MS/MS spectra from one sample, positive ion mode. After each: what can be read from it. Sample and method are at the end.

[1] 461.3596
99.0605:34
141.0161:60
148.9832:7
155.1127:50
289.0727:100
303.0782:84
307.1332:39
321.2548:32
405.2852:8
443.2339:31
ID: The ion is C29H49O4+. A better scan would help confirm this. Much of the strong signal is not assigned to this ion. Retention 80.2 min.

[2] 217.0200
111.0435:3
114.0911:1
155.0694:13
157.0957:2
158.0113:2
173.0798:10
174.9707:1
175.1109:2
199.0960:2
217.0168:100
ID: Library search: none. No confident formula. Retention 79.0 min.

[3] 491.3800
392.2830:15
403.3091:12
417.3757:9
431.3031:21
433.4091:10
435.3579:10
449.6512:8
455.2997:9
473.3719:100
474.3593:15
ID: Tentative composition C29H51N2O4+. (p = 0.79). Retention 79.3 min.
Assigned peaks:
  473.3719 = C29H49N2O3+ (H2O lost)
  435.3579 = C26H47N2O3+ (C3H4O lost)
  431.3031 = C26H41NO4+•
  403.3091 = C28H39N2+ (CH12O4 lost)

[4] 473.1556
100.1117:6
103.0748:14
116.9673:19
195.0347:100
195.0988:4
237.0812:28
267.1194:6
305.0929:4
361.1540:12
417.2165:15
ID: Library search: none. No confident formula. Fragments with one fitting formula: 103.0748 C5H11O2+, 100.1117 C6H14N+. Retention 79.8 min.

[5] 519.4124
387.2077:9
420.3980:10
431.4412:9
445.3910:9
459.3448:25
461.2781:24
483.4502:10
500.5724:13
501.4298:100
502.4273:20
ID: Tentative composition C31H55N2O4+. A better scan would help confirm this. Much of the strong signal is not assigned to this ion. Retention 80.1 min.

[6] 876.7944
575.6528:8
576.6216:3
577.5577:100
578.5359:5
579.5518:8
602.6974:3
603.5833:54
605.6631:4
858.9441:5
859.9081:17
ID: The ion is C55H106NO6+. A better scan would help confirm this. Retention 77.9 min.

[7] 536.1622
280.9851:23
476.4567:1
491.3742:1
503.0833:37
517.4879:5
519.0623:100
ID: Likely siloxane background ion. A better scan would help confirm this. (p = 0.93). Retention 78.3 min.

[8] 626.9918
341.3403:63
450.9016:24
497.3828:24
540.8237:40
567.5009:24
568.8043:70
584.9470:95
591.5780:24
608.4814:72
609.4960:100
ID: Likely inorganic or metal-containing ion. A better scan would help confirm this. (p = 0.78). Retention 79.2 min.

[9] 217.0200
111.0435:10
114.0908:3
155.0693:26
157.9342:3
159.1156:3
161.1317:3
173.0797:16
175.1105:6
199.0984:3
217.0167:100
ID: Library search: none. No confident formula. Retention 80.1 min.

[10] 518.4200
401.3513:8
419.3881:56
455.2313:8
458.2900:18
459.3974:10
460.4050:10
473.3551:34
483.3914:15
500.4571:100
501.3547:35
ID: Tentative composition C32H56NO4+. A better scan would help confirm this. Much of the strong signal is not assigned to this ion. Retention 77.8 min.

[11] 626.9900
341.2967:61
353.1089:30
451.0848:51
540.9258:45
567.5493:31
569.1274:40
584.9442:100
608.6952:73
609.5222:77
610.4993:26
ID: Likely inorganic or metal-containing ion. A better scan would help confirm this. (p = 0.78). Retention 80.2 min.

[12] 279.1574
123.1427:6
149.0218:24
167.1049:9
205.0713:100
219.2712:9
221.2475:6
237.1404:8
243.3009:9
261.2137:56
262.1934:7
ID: The ion is C16H23O4+. A better scan would help confirm this. Much of the strong signal is not assigned to this ion. Retention 79.0 min.

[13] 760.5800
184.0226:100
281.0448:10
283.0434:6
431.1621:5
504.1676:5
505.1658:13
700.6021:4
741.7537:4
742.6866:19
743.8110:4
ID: Likely the lipid PC 34:1 (C42H82NO8P, [M+H]+). (p = 0.76). Retention 79.6 min.
Assigned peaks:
  184.0226 = C7H6NO5+

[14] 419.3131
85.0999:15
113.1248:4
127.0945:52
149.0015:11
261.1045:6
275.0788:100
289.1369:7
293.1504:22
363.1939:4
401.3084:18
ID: The ion is C26H43O4+. A better scan would help confirm this. Much of the strong signal is not assigned to this ion. Retention 79.8 min.

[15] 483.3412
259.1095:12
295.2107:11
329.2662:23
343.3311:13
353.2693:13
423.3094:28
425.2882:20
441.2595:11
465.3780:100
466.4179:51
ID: Tentative composition C29H48NaO4+. Another ion of the same compound would help confirm this. Retention 78.8 min.

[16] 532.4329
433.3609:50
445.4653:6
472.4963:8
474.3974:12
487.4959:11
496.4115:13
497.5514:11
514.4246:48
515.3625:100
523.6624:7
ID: Tentative composition C33H58NO4+. Retention 80.2 min.

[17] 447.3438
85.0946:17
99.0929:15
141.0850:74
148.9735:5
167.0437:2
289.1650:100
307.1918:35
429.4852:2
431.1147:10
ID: Tentative composition C28H47O4+. A better scan would help confirm this. Much of the strong signal is not assigned to this ion. Retention 78.9 min.

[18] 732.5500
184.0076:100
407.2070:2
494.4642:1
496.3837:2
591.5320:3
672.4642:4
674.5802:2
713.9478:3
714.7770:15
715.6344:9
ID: Tentative composition C40H79NO8P+. Retention 79.5 min.

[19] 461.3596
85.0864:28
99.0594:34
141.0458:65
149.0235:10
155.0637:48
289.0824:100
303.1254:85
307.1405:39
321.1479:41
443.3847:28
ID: The ion is C29H49O4+. A better scan would help confirm this. Much of the strong signal is not assigned to this ion. Retention 79.1 min.

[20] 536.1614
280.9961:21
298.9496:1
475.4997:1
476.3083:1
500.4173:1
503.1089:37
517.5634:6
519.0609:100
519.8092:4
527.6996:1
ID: Likely siloxane background ion. A better scan would help confirm this. (p = 0.93). Retention 79.4 min.

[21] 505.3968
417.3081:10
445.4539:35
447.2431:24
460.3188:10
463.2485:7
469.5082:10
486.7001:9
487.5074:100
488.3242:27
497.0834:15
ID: Tentative composition C30H53N2O4+. A better scan would help confirm this. Much of the strong signal is not assigned to this ion. Retention 77.7 min.

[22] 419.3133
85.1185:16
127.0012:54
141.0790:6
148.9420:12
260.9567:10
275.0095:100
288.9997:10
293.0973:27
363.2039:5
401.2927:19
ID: The ion is C26H43O4+. A better scan would help confirm this. Much of the strong signal is not assigned to this ion. Retention 78.7 min.

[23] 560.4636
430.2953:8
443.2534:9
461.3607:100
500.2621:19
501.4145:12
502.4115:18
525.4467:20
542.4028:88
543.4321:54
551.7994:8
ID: Tentative composition C35H62NO4+. Retention 78.7 min.

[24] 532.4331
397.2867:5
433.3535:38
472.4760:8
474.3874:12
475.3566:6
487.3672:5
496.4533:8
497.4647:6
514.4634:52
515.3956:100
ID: Tentative composition C33H58NO4+. Retention 78.0 min.

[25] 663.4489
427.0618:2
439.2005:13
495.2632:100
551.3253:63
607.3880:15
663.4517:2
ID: [M+H]+ of C42H63O4P, probably Tris(2,4-di-tert-butylphenyl)phosphate, CC(C)(C)c1ccc(OP(=O)(Oc2ccc(C(C)(C)C)cc2C(C)(C)C)Oc2ccc(C(C)(C)C)cc2C(C)(C)C)c(C(C)(C)C)c1. Class: Organic phosphoric acids and derivatives. (p = 0.80). Retention 78.8 min.
Assigned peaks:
  663.4517 = precursor
  607.3880 = C38H56O4P+ (C4H8 lost)
  551.3253 = C34H48O4P+
  495.2632 = C30H40O4P+
  439.2005 = C26H32O4P+
Chance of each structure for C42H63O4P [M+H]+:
  80% Tris(2,4-di-tert-butylphenyl)phosphate, CC(C)(C)c1ccc(OP(=O)(Oc2ccc(C(C)(C)C)cc2C(C)(C)C)Oc2ccc(C(C)(C)C)cc2C(C)(C)C)c(C(C)(C)C)c1
  4% tris(3,5-ditert-butylphenyl) phosphate, CC(C)(C)c1cc(OP(=O)(Oc2cc(C(C)(C)C)cc(C(C)(C)C)c2)Oc2cc(C(C)(C)C)cc(C(C)(C)C)c2)cc(C(C)(C)C)c1
  16% something else

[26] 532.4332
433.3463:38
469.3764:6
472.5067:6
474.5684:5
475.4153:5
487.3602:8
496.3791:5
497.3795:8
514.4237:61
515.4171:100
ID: Tentative composition C33H58NO4+. Retention 79.1 min.

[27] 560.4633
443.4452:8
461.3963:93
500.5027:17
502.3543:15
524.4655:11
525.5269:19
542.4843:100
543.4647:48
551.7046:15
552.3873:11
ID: Tentative composition C35H62NO4+. A better scan would help confirm this. Retention 79.8 min.

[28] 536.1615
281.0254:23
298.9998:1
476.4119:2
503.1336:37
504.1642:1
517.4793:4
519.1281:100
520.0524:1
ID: Likely siloxane background ion. A better scan would help confirm this. (p = 0.93). Retention 80.5 min.

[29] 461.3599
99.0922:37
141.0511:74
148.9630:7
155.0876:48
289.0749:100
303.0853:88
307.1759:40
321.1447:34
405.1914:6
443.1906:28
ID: The ion is C29H49O4+. A better scan would help confirm this. Much of the strong signal is not assigned to this ion. Retention 78.0 min.

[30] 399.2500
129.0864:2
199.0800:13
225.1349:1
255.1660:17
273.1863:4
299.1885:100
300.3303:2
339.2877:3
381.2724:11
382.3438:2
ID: The ion is C18H40O7P+. A better scan would help confirm this. Much of the strong signal is not assigned to this ion. Retention 77.9 min.

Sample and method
Sample origin: Mus musculus
Acquired on: LTQ Orbitrap Velos
Run details: method: lipidomics LC-MS/MS positive mode, LTQ Orbitrap Velos; time: 7 days; material: lung
Dataset: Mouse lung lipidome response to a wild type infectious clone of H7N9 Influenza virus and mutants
